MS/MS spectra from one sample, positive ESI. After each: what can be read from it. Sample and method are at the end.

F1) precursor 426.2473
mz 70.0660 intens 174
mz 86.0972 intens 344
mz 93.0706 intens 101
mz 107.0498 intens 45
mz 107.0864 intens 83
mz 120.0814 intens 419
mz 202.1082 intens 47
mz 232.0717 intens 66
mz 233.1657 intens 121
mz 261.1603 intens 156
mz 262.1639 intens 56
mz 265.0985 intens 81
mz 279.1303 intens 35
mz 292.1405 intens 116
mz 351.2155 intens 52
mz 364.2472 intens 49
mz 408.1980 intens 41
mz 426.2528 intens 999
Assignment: Precursor loses C2H5NO2 to 351.2155. Low-mass fragments fit 120.0814 C8H10N+, 107.0864 C8H11+, 107.0498 C7H7O+, 93.0706 C7H9+, 86.0972 C5H12N+. Often a marker: 120.0814 (phenylalanine immonium), 86.0972 (leucine or isoleucine immonium); isomers are possible. Formula: undetermined. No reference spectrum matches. tR 730 s.

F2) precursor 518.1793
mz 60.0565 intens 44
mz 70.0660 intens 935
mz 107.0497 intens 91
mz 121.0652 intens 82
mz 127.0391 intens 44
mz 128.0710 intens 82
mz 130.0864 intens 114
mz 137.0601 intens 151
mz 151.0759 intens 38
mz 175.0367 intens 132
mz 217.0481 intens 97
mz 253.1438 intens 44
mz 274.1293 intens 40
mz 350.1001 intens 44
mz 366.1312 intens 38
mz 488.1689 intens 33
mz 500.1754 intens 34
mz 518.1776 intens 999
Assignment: Low-mass fragments fit 128.0710 C6H10NO2+, 121.0652 C8H9O+, 107.0497 C7H7O+. Formula: undetermined. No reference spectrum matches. tR 730 s.

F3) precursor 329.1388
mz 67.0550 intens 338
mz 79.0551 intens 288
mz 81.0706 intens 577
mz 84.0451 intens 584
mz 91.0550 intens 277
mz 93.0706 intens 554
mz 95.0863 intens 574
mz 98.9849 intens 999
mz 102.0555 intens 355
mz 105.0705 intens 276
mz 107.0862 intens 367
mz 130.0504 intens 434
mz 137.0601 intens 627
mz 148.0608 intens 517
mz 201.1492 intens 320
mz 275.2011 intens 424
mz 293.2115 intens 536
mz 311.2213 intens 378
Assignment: Tentative composition C19H21O5+. tR 730 s.
Peak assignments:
  67.0550 C5H7+
  79.0551 C6H7+
  81.0706 C6H9+
  91.0550 C7H7+
  93.0706 C7H9+
  95.0863 C7H11+
  105.0705 C8H9+
  107.0862 C8H11+
  137.0601 C8H9O2+ loss of C11H12O3

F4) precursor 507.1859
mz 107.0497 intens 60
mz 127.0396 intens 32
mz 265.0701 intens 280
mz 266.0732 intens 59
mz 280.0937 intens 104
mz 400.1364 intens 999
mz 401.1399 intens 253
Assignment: Low-mass fragments fit 107.0497 C7H7O+. Candidate ion formulas, none certain: C24H28N4NaO7+ (score 0.13, explains 97%). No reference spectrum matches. tR 730 s.

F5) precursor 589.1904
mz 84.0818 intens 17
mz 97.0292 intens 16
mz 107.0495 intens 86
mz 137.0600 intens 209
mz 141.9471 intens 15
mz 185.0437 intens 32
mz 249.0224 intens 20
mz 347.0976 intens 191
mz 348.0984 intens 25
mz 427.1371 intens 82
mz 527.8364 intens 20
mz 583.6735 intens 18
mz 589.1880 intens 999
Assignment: Low-mass fragments fit 107.0495 C7H7O+, 97.0292 C5H5O2+. Formula: undetermined. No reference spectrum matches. tR 731 s.

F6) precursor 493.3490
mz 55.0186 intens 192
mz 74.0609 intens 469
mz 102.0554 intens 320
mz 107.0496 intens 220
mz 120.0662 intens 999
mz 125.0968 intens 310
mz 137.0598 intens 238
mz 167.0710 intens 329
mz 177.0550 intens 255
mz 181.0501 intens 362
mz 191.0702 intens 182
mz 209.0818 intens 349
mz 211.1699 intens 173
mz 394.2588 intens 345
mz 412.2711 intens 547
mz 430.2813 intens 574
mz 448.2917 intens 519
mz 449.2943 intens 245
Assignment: Precursor loses C2H7N to 448.2917. Low-mass fragments fit 125.0968 C8H13O+, 120.0662 C4H10NO3+, 107.0496 C7H7O+, 102.0554 C4H8NO2+. Candidate ion formulas, none certain: C24H49N2O8+ (score 0.17, explains 66%). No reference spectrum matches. tR 731 s.

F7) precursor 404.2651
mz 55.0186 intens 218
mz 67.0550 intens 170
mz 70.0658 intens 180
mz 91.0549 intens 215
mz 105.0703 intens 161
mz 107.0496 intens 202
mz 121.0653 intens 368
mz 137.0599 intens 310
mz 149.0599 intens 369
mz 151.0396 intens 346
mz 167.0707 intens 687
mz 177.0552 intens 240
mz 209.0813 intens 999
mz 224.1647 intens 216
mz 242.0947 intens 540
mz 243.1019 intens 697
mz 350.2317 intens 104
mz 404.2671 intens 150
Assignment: Tentative composition C20H38NO7+. tR 731 s.
Peak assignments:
  55.0186 C3H3O+
  67.0550 C5H7+
  70.0658 C4H8N+
  91.0549 C7H7+
  105.0703 C8H9+
  107.0496 C7H7O+
  121.0653 C8H9O+
  137.0599 C8H9O2+
  149.0599 C9H9O2+
  151.0396 C8H7O3+
  167.0707 C9H11O3+
  177.0552 C10H9O3+
  209.0813 C11H13O4+ loss of C9H25NO3
  224.1647 C13H22NO2+ loss of C7H16O5
  404.2671 C20H38NO7+ (precursor)

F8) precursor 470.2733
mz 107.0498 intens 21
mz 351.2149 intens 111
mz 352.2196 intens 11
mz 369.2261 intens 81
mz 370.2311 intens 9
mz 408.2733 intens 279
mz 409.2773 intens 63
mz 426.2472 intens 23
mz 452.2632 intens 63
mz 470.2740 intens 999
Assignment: C22H41NNaO8+; most likely C22H41NO8 as [M+Na]+. No structure assigned. tR 732 s.
Possible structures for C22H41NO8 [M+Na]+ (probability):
  CC(O)C(NC(=O)CCCCCCCCCCCOC1OC(C)C(O)CC1O)C(=O)O (in silico) (0.06)
  CC(CCCCCCCCCC(=O)NC(C(=O)O)C(C)O)OC1OC(C)C(O)CC1O (in silico) (0.05)
  something else (0.89)
Peak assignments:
  107.0498 C7H7O+
  369.2261 C18H34NaO6+ loss of C4H7NO2
  408.2733 C21H39NNaO5+ loss of CH2O3
  452.2632 C22H39NNaO7+ loss of H2O
  470.2740 C22H41NNaO8+ (precursor)

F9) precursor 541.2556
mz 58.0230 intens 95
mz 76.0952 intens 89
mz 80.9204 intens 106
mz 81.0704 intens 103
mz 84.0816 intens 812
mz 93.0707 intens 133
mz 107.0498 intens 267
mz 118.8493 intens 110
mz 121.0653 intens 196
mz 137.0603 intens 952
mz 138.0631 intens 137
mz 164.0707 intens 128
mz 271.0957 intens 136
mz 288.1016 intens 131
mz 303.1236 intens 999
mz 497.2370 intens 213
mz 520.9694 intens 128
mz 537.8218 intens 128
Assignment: Low-mass fragments fit 121.0653 C8H9O+, 107.0498 C7H7O+, 93.0707 C7H9+, 84.0816 C5H10N+, 81.0704 C6H9+. Often a marker: 84.0816 (lysine or pipecolate immonium); isomers are possible. Candidate ion formulas, none certain: C29H37N2O8+ (score 0.42, explains 58%). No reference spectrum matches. tR 732 s.

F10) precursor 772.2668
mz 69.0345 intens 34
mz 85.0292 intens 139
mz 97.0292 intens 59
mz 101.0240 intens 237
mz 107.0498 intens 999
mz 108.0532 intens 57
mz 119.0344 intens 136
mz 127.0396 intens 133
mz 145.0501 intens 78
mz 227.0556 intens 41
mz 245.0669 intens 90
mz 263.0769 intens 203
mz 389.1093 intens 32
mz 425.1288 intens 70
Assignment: C34H46NO19+; most likely C34H42O19 as [M+NH4]+. No structure assigned. tR 733 s.
Peak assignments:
  85.0292 C4H5O2+
  97.0292 C5H5O2+
  101.0240 C4H5O3+
  107.0498 C7H7O+
  119.0344 C4H7O4+
  127.0396 C6H7O3+
  145.0501 C6H9O4+
  227.0556 C10H11O6+
  245.0669 C10H13O7+
  263.0769 C10H15O8+

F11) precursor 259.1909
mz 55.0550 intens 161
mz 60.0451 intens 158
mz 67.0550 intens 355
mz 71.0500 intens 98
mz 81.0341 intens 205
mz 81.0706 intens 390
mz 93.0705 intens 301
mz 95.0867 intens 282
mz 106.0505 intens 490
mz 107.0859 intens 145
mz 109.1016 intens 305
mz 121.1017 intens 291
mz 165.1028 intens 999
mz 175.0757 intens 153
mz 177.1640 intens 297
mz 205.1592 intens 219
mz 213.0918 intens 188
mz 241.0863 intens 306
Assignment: Tentative composition C14H27O4+. tR 733 s.
Peak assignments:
  55.0550 C4H7+
  67.0550 C5H7+ loss of C9H20O4
  71.0500 C4H7O+ loss of C10H20O3
  81.0341 C5H5O+ loss of C9H22O3
  81.0706 C6H9+ loss of C8H18O4
  93.0705 C7H9+ loss of C7H18O4
  95.0867 C7H11+ loss of C7H16O4
  107.0859 C8H11+ loss of C6H16O4
  109.1016 C8H13+ loss of C6H14O4
  121.1017 C9H13+ loss of C5H14O4
  177.1640 C13H21+ loss of CH6O4
  205.1592 C14H21O+ loss of 3 H2O

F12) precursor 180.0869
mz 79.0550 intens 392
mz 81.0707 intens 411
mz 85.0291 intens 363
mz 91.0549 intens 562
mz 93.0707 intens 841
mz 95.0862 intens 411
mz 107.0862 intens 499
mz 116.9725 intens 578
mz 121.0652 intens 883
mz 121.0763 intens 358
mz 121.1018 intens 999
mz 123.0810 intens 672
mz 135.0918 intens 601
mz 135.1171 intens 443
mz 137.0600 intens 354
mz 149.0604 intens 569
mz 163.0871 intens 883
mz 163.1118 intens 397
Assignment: Composition C6H14NO5+; not identified further. This ion alone may not settle the call. Much of the strong signal is not assigned to this ion. tR 734 s.

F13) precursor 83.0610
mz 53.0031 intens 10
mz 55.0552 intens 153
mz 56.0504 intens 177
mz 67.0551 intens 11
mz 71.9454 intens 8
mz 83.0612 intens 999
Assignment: Tentative composition C4H7N2+. tR 734 s.
Possible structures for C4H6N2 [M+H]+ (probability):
  Fomepizole, Cc1cn[nH]c1 (0.09)
  4-methylimidazole, Cc1cnc[nH]1 (0.07)
  1-Methylimidazole, Cn1ccnc1 (0.05)
  2-Methylimidazole, Cc1ncc[nH]1 (0.04)
  something else (0.75)
Peak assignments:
  56.0504 C3H6N+ loss of HCN
  83.0612 C4H7N2+ (precursor)

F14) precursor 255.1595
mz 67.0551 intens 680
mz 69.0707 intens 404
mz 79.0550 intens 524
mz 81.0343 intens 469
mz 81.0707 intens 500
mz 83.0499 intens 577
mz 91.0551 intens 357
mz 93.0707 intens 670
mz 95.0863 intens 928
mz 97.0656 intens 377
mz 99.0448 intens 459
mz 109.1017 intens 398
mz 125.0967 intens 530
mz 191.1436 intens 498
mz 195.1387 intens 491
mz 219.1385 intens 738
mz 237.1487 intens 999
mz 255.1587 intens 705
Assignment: Precursor loses H2O to 237.1487, 2 H2O to 219.1385, C2H4O2 to 195.1387, CH2O2 + H2O to 191.1436. Low-mass fragments fit 125.0967 C8H13O+, 109.1017 C8H13+, 99.0448 C5H7O2+, 97.0656 C6H9O+, 95.0863 C7H11+, 93.0707 C7H9+, 91.0551 C7H7+, 83.0499 C5H7O+, 81.0707 C6H9+, 81.0343 C5H5O+, 79.0550 C6H7+. Often a marker: 91.0551 (benzyl or tropylium); isomers are possible. Formula: undetermined. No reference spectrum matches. tR 734 s.

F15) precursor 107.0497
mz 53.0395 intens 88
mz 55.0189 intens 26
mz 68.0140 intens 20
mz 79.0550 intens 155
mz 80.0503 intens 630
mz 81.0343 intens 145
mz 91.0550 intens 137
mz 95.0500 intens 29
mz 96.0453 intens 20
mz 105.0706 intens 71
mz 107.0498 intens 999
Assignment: Composition C7H7O+; not identified further. tR 735 s.

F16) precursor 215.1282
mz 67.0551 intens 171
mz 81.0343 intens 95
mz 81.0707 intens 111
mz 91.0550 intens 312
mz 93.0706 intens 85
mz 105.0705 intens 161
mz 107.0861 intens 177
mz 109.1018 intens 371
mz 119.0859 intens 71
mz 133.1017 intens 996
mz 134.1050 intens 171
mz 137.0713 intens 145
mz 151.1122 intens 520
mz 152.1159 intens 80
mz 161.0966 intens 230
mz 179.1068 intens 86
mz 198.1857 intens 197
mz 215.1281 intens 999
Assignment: Tentatively the lipid FA 11:2;O2 (C11H18O4, [M+H]+). tR 735 s.
Peak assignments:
  67.0551 C5H7+ loss of C6H12O4
  81.0343 C5H5O+ loss of C6H14O3
  81.0707 C6H9+ loss of C5H10O4
  91.0550 C7H7+ loss of C4H12O4
  93.0706 C7H9+ loss of C4H10O4
  105.0705 C8H9+ loss of C3H10O4
  107.0861 C8H11+ loss of C3H8O4
  109.1018 C8H13+ loss of C3H6O4
  119.0859 C9H11+ loss of C2H8O4
  133.1017 C10H13+ loss of CH6O4
  151.1122 C10H15O+ loss of CH2O2 + H2O
  161.0966 C11H13O+ loss of 3 H2O
  179.1068 C11H15O2+ loss of 2 H2O
  215.1281 C11H19O4+ (precursor)

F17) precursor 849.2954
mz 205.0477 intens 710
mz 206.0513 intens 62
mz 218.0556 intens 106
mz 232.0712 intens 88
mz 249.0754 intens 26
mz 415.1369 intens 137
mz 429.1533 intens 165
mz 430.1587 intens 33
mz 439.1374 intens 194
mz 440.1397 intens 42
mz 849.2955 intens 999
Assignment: C42H50NaO17+; most likely C42H50O17 as [M+Na]+. No structure assigned. tR 736 s.
Peak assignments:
  205.0477 C9H10NaO4+
  218.0556 C10H11NaO4+•
  232.0712 C11H13NaO4+•
  429.1533 C21H26NaO8+
  849.2955 C42H50NaO17+ (precursor)

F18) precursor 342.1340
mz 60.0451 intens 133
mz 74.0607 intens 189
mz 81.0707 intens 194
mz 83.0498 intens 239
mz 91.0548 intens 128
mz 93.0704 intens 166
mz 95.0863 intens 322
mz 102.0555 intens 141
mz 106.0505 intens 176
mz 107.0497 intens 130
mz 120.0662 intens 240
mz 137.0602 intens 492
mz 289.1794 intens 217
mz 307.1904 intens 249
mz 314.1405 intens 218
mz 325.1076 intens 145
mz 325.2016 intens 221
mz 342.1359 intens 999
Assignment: Precursor loses NH3 to 325.1076, CO to 314.1405. Low-mass fragments fit 120.0662 C4H10NO3+, 107.0497 C7H7O+, 106.0505 C3H8NO3+, 102.0555 C4H8NO2+, 95.0863 C7H11+, 93.0704 C7H9+, 91.0548 C7H7+, 83.0498 C5H7O+, 81.0707 C6H9+, 74.0607 C3H8NO+, 60.0451 C2H6NO+. Often a marker: 91.0548 (benzyl or tropylium); isomers are possible. Formula: undetermined. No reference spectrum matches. tR 736 s.

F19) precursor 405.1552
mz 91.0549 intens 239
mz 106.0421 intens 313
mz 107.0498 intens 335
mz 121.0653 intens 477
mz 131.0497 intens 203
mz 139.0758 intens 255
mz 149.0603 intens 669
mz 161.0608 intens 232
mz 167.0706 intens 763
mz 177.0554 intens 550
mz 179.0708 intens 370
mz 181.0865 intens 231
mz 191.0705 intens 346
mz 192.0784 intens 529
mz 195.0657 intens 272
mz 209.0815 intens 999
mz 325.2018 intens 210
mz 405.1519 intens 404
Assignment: C21H25O8+; most likely C21H24O8 as [M+H]+. No structure assigned. tR 736 s.
Possible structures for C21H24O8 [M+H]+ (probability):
  Nitidanin, COc1cc(C2Oc3cc(C=CCO)cc(OC)c3OC2CO)cc(OC)c1O (0.14)
  something else (0.86)
Peak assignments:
  91.0549 C7H7+
  106.0421 C7H6O+•
  107.0498 C7H7O+
  121.0653 C8H9O+
  131.0497 C9H7O+
  139.0758 C8H11O2+
  149.0603 C9H9O2+
  161.0608 C10H9O2+
  167.0706 C9H11O3+
  177.0554 C10H9O3+
  179.0708 C10H11O3+
  181.0865 C10H13O3+
  191.0705 C11H11O3+
  192.0784 C11H12O3+•
  195.0657 C10H11O4+
  209.0815 C11H13O4+ loss of C10H12O4
  405.1519 C21H25O8+ (precursor)

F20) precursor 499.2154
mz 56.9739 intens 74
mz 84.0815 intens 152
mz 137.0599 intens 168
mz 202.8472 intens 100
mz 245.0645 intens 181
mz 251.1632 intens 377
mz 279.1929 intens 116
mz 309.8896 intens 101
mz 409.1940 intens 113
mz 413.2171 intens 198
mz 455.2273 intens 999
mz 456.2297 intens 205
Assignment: Precursor loses CO2 to 455.2273, C3H2O3 to 413.2171. Low-mass fragments fit 84.0815 C5H10N+. Often a marker: 84.0815 (lysine or pipecolate immonium); isomers are possible. Formula: undetermined. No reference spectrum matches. tR 737 s.

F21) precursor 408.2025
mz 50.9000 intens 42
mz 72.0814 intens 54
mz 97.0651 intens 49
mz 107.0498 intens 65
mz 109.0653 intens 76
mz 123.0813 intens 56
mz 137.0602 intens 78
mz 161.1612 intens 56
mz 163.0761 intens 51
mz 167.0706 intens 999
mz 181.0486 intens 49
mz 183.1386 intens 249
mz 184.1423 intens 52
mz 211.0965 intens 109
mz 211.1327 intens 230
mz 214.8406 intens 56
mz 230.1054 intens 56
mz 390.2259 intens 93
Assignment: Tentative composition C21H30NO7+. tR 737 s.
Peak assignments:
  97.0651 C6H9O+
  107.0498 C7H7O+
  109.0653 C7H9O+
  123.0813 C8H11O+
  137.0602 C8H9O2+
  163.0761 C10H11O2+
  167.0706 C9H11O3+
  183.1386 C11H19O2+

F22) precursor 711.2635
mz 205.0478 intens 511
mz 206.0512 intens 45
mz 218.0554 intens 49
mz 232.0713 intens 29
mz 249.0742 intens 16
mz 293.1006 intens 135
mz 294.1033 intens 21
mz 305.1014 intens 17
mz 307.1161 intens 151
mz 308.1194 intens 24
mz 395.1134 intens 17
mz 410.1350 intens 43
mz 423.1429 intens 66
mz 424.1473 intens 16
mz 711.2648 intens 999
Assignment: C35H44NaO14+; most likely C35H44O14 as [M+Na]+. No structure assigned. tR 738 s.
Peak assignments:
  205.0478 C9H10NaO4+
  293.1006 C13H18NaO6+
  307.1161 C14H20NaO6+
  423.1429 C22H24NaO7+
  711.2648 C35H44NaO14+ (precursor)

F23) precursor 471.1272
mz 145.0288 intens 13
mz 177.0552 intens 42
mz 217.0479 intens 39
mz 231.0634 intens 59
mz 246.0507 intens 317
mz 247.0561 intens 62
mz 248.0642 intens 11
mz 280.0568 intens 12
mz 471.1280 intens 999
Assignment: C22H24NaO10+; most likely C22H24O10 as [M+Na]+. No structure assigned. tR 738 s.
Peak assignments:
  145.0288 C9H5O2+
  177.0552 C10H9O3+
  217.0479 C10H10NaO4+
  231.0634 C11H12NaO4+
  246.0507 C11H11NaO5+•
  471.1280 C22H24NaO10+ (precursor)

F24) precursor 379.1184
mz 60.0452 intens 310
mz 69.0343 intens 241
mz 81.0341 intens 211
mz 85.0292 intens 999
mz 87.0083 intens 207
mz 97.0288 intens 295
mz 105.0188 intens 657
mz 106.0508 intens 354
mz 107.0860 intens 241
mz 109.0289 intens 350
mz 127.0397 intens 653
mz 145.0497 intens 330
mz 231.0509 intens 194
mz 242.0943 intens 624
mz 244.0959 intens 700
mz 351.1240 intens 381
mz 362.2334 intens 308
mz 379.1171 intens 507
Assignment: Precursor loses CO to 351.1240. Low-mass fragments fit 127.0397 C6H7O3+, 109.0289 C6H5O2+, 107.0860 C8H11+, 106.0508 C3H8NO3+, 105.0188 C3H5O4+, 97.0288 C5H5O2+, 87.0083 C3H3O3+, 85.0292 C4H5O2+, 81.0341 C5H5O+, 69.0343 C4H5O+, 60.0452 C2H6NO+. Formula: undetermined. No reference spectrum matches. tR 739 s.

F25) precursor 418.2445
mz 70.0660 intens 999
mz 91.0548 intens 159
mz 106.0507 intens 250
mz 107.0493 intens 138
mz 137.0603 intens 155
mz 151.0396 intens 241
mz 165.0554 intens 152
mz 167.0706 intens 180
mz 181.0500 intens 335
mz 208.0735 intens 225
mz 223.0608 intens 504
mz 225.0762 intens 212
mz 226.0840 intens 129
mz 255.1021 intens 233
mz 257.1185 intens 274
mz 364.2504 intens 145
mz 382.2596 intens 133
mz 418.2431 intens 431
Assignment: Low-mass fragments fit 107.0493 C7H7O+, 106.0507 C3H8NO3+, 91.0548 C7H7+. Often a marker: 91.0548 (benzyl or tropylium); isomers are possible. Formula: undetermined. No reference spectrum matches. tR 739 s.

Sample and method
Sample origin: Cyrtopodium glutiniferum
MS platform: Q Exactive Plus
Preparation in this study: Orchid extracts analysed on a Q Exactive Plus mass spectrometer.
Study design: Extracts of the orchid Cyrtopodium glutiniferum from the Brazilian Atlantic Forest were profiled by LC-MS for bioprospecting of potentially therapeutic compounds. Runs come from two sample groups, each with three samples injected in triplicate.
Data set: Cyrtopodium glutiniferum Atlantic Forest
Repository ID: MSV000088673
